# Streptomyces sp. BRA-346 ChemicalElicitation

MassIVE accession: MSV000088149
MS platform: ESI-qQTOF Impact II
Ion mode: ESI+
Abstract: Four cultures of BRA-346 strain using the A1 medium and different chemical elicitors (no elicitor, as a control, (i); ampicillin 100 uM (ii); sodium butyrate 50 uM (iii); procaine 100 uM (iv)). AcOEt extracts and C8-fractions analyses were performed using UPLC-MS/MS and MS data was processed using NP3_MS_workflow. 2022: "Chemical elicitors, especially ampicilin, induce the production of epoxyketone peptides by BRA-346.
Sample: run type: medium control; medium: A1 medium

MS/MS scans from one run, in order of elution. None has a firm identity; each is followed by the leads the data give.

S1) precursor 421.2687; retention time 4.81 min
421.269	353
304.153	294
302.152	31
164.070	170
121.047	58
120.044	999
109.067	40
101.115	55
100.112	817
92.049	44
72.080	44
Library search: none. Ranked ion formulas (unconfirmed): C23H37N2O5+ (86% of fragment height). By mass alone: 100.112 C6H14N+.

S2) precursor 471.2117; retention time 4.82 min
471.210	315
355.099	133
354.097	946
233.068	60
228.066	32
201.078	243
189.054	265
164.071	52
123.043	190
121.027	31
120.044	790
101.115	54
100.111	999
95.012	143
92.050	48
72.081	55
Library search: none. No formula scored well. By mass alone: 100.111 C6H14N+, 95.012 C5H3O2+, 72.081 C4H10N+.

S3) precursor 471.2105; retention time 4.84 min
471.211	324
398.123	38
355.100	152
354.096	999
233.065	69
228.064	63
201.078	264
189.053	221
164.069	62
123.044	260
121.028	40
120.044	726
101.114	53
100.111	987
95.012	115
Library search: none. No formula scored well. By mass alone: 100.111 C6H14N+, 95.012 C5H3O2+.

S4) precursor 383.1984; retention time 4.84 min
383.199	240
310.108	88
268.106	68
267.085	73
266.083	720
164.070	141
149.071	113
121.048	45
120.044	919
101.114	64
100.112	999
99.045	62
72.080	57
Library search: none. Ranked ion formulas (unconfirmed): C19H31N2O4S+ (77% of fragment height). By mass alone: 100.112 C6H14N+, 72.080 C4H10N+.

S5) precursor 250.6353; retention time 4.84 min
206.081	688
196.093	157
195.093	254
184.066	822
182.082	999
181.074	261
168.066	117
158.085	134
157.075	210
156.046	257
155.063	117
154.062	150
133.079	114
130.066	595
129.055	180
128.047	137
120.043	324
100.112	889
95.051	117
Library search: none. No formula scored well.

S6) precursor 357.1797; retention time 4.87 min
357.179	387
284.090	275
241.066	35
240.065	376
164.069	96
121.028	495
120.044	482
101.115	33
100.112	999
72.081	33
Tentatively 2-(diethylamino)ethyl 4-[(2-hydroxybenzoyl)amino]benzoate, CCN(CC)CCOC(=O)c1ccc(NC(=O)c2ccccc2O)cc1 or a related isomer (C20H24N2O4, [M+H]+). Likely class: Benzene and substituted derivatives. Confidence 0.51.
Fragment ions: 100.112 C6H14N+; 121.028 C7H5O2+; 164.069 C9H10NO2+; 240.065 C14H10NO3+; 284.090 C16H14NO4+; 357.179 precursor
Structure candidates for C20H24N2O4 [M+H]+, most likely first: 2-(diethylamino)ethyl 4-[(2-hydroxybenzoyl)amino]benzoate, CCN(CC)CCOC(=O)c1ccc(NC(=O)c2ccccc2O)cc1: 0.39; something else: 0.61

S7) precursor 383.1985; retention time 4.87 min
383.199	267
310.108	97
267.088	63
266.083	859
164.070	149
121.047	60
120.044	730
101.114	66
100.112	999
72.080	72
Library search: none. Ranked ion formulas (unconfirmed): C19H31N2O4S+ (82% of fragment height). By mass alone: 100.112 C6H14N+, 72.080 C4H10N+.

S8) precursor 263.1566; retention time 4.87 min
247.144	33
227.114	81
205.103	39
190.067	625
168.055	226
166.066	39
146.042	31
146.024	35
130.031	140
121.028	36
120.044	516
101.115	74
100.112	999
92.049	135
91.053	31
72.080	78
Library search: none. No formula scored well. By mass alone: 100.112 C6H14N+, 92.049 C6H6N+, 72.080 C4H10N+.

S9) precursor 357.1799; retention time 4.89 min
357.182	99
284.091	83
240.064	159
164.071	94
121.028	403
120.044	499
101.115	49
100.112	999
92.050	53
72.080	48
Tentatively 2-(diethylamino)ethyl 4-[(2-hydroxybenzoyl)amino]benzoate, CCN(CC)CCOC(=O)c1ccc(NC(=O)c2ccccc2O)cc1 or a related isomer (C20H24N2O4, [M+H]+). Likely class: Benzene and substituted derivatives. Confidence 0.51.
Fragment ions: 72.080 C4H10N+; 92.050 C6H6N+; 100.112 C6H14N+; 121.028 C7H5O2+; 240.064 C14H10NO3+; 284.091 C16H14NO4+; 357.182 precursor
Structure candidates for C20H24N2O4 [M+H]+, most likely first: 2-(diethylamino)ethyl 4-[(2-hydroxybenzoyl)amino]benzoate, CCN(CC)CCOC(=O)c1ccc(NC(=O)c2ccccc2O)cc1: 0.39; something else: 0.61

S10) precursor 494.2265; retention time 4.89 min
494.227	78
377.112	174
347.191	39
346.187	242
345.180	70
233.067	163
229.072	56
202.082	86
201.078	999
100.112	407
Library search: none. Ranked ion formulas (unconfirmed): C27H32N3O6+ (90% of fragment height). By mass alone: 100.112 C6H14N+.

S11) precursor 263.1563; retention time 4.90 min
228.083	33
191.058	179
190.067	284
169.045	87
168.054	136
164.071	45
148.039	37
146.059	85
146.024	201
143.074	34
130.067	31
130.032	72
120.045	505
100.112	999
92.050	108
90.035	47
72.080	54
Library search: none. No formula scored well. By mass alone: 100.112 C6H14N+, 92.050 C6H6N+, 72.080 C4H10N+.

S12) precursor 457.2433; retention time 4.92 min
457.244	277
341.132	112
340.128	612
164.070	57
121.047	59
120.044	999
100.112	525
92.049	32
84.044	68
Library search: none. Ranked ion formulas (unconfirmed): C24H33N4O5+ (90% of fragment height). By mass alone: 100.112 C6H14N+, 84.044 C4H6NO+.

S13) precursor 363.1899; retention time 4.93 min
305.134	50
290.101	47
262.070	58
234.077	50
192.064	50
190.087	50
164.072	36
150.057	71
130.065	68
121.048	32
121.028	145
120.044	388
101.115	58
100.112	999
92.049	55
Ion C19H27N2O5+, likely [M+H]+ of C19H26N2O5; structure open. Confidence 0.73.
Fragment ions: 92.049 C6H6N+; 100.112 C6H14N+; 121.028 C7H5O2+; 130.065 C9H8N+; 192.064 C10H10NO3+; 262.070 C13H12NO5+; 290.101 C15H16NO5+; 305.134 C17H21O5+

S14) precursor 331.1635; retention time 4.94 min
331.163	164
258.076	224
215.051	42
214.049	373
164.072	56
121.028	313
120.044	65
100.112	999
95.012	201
Tentatively 2-(diethylamino)ethyl 4-(furan-2-carbonylamino)benzoate, CCN(CC)CCOC(=O)c1ccc(NC(=O)c2ccco2)cc1 (C18H22N2O4, [M+H]+). Likely class: Benzene and substituted derivatives. Confidence 0.55.
Fragment ions: 95.012 C5H3O2+; 100.112 C6H14N+; 121.028 C7H5O2+; 214.049 C12H8NO3+; 258.076 C14H12NO4+; 331.163 precursor
Structure candidates for C18H22N2O4 [M+H]+, most likely first: 2-(diethylamino)ethyl 4-(furan-2-carbonylamino)benzoate, CCN(CC)CCOC(=O)c1ccc(NC(=O)c2ccco2)cc1: 0.55; something else: 0.45

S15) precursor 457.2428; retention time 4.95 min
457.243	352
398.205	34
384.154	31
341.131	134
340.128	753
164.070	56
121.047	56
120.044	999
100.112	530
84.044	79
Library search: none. Ranked ion formulas (unconfirmed): C24H33N4O5+ (89% of fragment height). By mass alone: 100.112 C6H14N+, 84.044 C4H6NO+.

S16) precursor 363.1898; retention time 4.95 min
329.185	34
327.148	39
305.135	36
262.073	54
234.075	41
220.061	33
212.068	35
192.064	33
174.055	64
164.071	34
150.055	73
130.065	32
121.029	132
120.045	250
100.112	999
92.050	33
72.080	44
Ion C19H27N2O5+, likely [M+H]+ of C19H26N2O5; structure open. Confidence 0.73.
Fragment ions: 72.080 C4H10N+; 100.112 C6H14N+; 121.029 C7H5O2+; 150.055 C8H8NO2+; 174.055 C10H8NO2+; 234.075 C12H12NO4+
